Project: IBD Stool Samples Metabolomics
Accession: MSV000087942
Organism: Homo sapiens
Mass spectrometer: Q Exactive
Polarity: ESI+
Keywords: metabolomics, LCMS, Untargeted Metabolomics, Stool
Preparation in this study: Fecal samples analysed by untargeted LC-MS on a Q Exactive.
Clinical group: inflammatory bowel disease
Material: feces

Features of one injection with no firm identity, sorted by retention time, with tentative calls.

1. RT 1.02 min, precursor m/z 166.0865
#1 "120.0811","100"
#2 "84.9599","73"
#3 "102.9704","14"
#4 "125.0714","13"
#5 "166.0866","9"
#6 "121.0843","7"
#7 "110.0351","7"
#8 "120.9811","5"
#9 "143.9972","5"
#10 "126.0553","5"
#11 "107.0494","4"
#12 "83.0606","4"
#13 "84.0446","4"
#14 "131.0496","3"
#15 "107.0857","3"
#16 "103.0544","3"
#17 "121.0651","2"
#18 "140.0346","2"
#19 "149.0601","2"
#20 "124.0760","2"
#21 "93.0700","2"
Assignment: Ion formula C9H12NO2+; adduct and structure open. May be an in-source fragment. Some main peaks are unassigned, so the spectrum may be mixed.

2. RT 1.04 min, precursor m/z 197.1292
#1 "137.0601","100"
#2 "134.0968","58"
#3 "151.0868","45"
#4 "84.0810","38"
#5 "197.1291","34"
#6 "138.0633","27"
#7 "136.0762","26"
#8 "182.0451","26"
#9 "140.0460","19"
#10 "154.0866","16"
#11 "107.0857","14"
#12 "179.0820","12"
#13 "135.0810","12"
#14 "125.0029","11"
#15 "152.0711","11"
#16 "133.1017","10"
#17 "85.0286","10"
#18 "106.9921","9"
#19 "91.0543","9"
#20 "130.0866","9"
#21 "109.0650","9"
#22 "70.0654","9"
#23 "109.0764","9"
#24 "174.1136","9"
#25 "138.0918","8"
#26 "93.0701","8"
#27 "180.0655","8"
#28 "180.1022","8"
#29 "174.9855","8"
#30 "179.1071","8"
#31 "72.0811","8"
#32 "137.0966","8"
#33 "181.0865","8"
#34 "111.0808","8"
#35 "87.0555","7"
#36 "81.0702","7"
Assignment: Tentatively alpha-Amino-1H-pyrrole-1-hexanoic acid, NC(CCCCn1cccc1)C(=O)O (C10H16N2O2, [M+H]+). A better scan would help confirm this.
Ranked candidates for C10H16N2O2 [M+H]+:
0.56 alpha-Amino-1H-pyrrole-1-hexanoic acid, NC(CCCCn1cccc1)C(=O)O
0.44 other
Fragment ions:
70.0654 = C4H8N+
72.0811 = C4H10N+
81.0702 = C6H9+
84.0810 = C5H10N+
85.0286 = C4H5O2+
87.0555 = C3H7N2O+
91.0543 = C7H7+
93.0701 = C7H9+
107.0857 = C8H11+ (loss of C2H6N2O2)
109.0650 = C7H9O+ (loss of C3H8N2O)
109.0764 = C6H9N2+ (loss of C4H8O2)
111.0808 = C7H11O+ (loss of C3H6N2O)
130.0866 = C6H12NO2+ (loss of C4H5N)
134.0968 = C9H12N+ (loss of CH5NO2)
135.0810 = C9H11O+ (loss of CH6N2O)
136.0762 = C8H10NO+ (loss of C2H7NO)
137.0601 = C8H9O2+ (loss of C2H8N2)
137.0966 = C9H13O+ (loss of CH4N2O)
138.0918 = C8H12NO+ (loss of C2H5NO)
151.0868 = C8H11N2O+ (loss of C2H6O)
152.0711 = C8H10NO2+ (loss of C2H7N)
154.0866 = C8H12NO2+ (loss of C2H5N)
180.1022 = C10H14NO2+ (loss of NH3)
197.1291 = C10H17N2O2+ precursor

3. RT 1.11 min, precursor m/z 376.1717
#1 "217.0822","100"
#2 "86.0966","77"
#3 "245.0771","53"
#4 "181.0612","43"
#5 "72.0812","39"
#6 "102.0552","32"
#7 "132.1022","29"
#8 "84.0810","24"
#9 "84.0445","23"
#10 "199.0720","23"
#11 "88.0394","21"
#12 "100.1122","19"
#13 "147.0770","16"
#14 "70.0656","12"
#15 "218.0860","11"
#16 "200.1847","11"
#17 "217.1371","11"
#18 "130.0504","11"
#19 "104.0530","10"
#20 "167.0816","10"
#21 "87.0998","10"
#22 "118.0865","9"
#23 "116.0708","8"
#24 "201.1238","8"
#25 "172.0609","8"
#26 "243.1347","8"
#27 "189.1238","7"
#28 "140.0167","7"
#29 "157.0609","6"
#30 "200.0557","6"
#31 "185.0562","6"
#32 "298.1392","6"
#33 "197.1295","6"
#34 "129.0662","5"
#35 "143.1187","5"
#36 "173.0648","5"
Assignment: Ion C15H26N3O8+, likely [M+H]+ of C15H25N3O8; structure open. Class: Polypeptides.
Ranked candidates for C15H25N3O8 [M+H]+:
0.12 Asp-Glu-Ile, CCC(C)C(NC(=O)C(CCC(=O)O)NC(=O)C(N)CC(=O)O)C(=O)O
0.10 Asp-Glu-Leu, CC(C)CC(NC(=O)C(CCC(=O)O)NC(=O)C(N)CC(=O)O)C(=O)O
0.03 Glu-Asp-Leu, CC(C)CC(NC(=O)C(CC(=O)O)NC(=O)C(N)CCC(=O)O)C(=O)O
0.75 other
Fragment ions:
70.0656 = C4H8N+
72.0812 = C4H10N+
84.0445 = C4H6NO+
84.0810 = C5H10N+
86.0966 = C5H12N+
88.0394 = C3H6NO2+
100.1122 = C6H14N+
102.0552 = C4H8NO2+
116.0708 = C5H10NO2+
118.0865 = C5H12NO2+
129.0662 = C5H9N2O2+
130.0504 = C5H8NO3+
132.1022 = C6H14NO2+
143.1187 = C7H15N2O+
147.0770 = C5H11N2O3+
157.0609 = C6H9N2O3+
167.0816 = C8H11N2O2+
172.0609 = C7H10NO4+
181.0612 = C8H9N2O3+
185.0562 = C7H9N2O4+
189.1238 = C8H17N2O3+
197.1295 = C10H17N2O2+
199.0720 = C8H11N2O4+
200.0557 = C8H10NO5+
201.1238 = C9H17N2O3+
217.0822 = C8H13N2O5+
243.1347 = C11H19N2O4+
245.0771 = C9H13N2O6+

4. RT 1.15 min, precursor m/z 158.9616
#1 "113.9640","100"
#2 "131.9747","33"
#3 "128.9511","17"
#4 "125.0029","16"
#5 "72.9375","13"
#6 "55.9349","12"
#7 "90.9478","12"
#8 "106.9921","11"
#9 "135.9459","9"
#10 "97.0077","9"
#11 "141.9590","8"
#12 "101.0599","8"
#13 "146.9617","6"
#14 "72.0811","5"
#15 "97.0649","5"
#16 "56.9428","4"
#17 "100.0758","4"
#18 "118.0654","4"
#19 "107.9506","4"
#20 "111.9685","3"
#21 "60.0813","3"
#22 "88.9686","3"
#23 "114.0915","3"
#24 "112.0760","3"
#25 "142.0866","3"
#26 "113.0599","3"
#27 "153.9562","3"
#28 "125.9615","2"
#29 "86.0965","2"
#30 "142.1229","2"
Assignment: Likely inorganic or metal-containing ion.

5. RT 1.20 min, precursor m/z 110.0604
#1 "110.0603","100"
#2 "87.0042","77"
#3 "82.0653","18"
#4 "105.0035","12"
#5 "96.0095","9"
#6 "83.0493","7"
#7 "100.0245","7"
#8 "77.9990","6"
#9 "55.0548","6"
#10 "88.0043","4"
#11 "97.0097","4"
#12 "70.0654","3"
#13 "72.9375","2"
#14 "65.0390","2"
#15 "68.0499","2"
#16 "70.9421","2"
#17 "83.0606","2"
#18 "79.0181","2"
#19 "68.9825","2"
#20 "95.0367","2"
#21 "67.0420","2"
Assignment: Ion formula C6H8NO+; adduct and structure open. A better scan would help confirm this.

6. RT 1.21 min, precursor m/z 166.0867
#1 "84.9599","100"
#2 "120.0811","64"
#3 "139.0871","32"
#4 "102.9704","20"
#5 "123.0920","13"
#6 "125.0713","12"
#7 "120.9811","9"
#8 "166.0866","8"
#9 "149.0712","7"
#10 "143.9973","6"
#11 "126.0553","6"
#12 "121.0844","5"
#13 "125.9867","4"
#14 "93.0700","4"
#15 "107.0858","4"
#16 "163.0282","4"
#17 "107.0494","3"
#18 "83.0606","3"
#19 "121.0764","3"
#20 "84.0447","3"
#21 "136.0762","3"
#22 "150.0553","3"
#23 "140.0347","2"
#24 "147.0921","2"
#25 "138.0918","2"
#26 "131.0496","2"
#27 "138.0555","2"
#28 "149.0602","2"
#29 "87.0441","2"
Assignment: Ion formula C9H12NO2+; adduct and structure open. Some main peaks are unassigned, so the spectrum may be mixed.

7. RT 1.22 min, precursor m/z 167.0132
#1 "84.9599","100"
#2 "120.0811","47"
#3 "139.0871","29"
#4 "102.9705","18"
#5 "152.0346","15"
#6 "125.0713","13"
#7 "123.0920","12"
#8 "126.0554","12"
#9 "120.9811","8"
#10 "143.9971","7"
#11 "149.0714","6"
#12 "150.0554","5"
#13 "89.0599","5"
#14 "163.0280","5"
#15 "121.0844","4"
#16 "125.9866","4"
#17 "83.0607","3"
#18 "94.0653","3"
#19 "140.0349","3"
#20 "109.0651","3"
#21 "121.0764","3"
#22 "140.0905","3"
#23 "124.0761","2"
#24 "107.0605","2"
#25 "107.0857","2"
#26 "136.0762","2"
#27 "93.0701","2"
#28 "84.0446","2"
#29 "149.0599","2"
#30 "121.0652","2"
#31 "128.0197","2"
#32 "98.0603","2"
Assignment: Likely calcium adduct ion: CaC5H7N2O2+. A better scan would help confirm this.

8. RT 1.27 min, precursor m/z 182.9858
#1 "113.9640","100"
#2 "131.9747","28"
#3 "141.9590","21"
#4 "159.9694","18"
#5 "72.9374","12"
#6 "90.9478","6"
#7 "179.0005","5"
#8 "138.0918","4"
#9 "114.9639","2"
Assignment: Likely inorganic or metal-containing ion.

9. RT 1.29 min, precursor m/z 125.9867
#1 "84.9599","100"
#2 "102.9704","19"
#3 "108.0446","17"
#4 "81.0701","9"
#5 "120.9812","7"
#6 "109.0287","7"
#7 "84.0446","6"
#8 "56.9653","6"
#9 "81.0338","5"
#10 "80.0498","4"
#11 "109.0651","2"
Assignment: Likely calcium adduct ion: CaC3H4NO2+.

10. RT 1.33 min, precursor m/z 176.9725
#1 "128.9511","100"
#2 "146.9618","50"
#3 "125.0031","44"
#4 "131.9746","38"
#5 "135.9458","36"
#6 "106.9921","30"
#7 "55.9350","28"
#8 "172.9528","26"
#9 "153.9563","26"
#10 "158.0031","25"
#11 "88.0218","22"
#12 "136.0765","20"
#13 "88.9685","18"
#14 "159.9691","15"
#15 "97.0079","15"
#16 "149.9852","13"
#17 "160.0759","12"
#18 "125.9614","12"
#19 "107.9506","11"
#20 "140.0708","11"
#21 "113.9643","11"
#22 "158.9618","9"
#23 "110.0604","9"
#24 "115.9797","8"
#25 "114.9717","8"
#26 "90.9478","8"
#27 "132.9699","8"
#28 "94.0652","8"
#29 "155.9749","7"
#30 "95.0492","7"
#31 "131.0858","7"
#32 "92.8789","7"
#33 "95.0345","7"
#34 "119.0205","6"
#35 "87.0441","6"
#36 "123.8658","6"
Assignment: Likely inorganic or metal-containing ion.

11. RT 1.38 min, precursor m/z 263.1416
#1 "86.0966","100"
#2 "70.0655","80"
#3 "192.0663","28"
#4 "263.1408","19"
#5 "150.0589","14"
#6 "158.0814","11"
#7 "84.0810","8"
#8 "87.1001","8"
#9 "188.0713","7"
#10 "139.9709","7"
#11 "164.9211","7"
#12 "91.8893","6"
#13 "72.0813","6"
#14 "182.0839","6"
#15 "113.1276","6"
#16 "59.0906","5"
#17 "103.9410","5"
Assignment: Best ion formula, uncertain: C14H19N2O3+.
Fragment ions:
70.0655 = C4H8N+
72.0813 = C4H10N+
84.0810 = C5H10N+
86.0966 = C5H12N+
158.0814 = C7H12NO3+
188.0713 = C11H10NO2+ (loss of C3H9NO)
192.0663 = C10H10NO3+ (loss of C4H9N)
263.1408 = C14H19N2O3+ precursor

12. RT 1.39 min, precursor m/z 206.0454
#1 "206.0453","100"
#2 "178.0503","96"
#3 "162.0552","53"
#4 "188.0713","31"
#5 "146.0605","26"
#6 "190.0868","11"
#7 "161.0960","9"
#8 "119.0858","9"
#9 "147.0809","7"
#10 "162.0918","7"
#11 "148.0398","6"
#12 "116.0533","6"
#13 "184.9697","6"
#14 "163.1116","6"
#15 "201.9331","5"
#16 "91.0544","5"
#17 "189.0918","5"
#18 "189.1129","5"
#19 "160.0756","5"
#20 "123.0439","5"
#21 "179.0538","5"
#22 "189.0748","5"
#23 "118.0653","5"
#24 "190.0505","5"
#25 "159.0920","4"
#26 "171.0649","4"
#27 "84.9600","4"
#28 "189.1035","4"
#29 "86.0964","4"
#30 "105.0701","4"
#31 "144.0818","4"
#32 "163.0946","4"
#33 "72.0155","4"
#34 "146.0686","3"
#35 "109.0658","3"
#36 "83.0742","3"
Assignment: Likely calcium adduct ion: CaC5H11N4ONa+.

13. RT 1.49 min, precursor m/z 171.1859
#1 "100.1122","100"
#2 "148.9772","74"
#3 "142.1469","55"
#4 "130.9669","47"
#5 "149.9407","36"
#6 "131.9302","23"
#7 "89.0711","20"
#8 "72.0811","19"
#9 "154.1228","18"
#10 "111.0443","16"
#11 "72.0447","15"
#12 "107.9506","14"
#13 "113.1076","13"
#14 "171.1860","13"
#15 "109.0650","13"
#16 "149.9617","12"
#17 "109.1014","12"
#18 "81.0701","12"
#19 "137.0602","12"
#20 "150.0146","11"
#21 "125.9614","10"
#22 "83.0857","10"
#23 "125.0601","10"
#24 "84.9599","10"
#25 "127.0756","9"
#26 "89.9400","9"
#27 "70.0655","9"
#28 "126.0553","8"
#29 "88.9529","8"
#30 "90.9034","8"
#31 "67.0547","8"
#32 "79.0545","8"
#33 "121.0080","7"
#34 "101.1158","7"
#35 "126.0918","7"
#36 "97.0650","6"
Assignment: Ion formula C10H23N2+; adduct and structure open. A better scan would help confirm this. Some main peaks are unassigned, so the spectrum may be mixed.

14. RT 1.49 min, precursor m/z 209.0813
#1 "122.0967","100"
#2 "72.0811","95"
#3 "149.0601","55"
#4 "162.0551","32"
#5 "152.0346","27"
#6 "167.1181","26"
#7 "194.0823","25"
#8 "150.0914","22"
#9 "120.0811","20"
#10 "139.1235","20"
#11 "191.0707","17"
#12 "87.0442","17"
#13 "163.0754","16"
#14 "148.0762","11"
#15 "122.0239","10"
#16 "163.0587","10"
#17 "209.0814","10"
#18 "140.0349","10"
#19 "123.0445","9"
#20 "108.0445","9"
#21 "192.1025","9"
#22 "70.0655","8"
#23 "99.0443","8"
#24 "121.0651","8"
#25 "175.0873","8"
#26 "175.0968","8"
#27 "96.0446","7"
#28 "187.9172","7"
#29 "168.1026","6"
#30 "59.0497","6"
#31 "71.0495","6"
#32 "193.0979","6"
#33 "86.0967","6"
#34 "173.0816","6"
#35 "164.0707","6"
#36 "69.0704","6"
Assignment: Neutral losses: H2O to 191.0707, CH2O2 to 163.0754, C2H4O2 to 149.0601. Small ions: 140.0349 C6H6NO3+, 123.0445 C7H7O2+, 121.0651 C8H9O+, 99.0443 C5H7O2+, 87.0442 C4H7O2+, 72.0811 C4H10N+, 71.0495 C4H7O+, 70.0655 C4H8N+, 69.0704 C5H9+, 59.0497 C3H7O+. No confident formula. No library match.

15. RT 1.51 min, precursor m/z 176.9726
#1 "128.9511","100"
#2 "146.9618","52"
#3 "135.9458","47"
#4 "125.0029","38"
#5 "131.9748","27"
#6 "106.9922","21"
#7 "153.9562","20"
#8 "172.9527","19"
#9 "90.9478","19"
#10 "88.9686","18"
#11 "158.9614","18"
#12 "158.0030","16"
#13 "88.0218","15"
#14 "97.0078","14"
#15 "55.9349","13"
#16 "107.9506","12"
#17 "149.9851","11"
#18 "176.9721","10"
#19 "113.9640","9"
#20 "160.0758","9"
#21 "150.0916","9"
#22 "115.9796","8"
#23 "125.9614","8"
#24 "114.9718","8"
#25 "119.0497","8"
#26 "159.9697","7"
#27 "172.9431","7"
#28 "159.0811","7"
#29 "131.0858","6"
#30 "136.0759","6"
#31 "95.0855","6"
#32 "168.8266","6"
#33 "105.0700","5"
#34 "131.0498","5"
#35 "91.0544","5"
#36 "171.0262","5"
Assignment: Likely inorganic or metal-containing ion.
